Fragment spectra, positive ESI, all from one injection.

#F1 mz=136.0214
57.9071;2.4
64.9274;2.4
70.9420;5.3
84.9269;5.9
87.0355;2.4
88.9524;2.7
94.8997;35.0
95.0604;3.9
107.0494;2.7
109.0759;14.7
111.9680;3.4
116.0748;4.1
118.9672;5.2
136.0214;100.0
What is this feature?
Reads as inorganic or metal-containing ion. Confidence 0.80. Retention 14.1 min.

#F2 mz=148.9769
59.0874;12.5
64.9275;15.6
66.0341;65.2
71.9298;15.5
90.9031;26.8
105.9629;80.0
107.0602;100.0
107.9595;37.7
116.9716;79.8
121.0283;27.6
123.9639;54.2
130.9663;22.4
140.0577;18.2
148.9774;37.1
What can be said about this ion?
Reads as inorganic or metal-containing ion. Confidence 0.80. Retention 14.2 min.

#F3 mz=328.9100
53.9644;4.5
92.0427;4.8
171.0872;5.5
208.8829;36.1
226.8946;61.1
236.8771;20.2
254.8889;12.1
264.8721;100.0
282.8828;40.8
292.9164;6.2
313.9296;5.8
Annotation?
Reads as inorganic or metal-containing ion. Confidence 0.80. Retention 14.2 min.

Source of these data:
MS platform: Q Exactive
Method: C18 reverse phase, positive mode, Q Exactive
Run type: blank
Dataset: ONR Primary - plasma
Keywords: GNPS, sleep, metabolomics
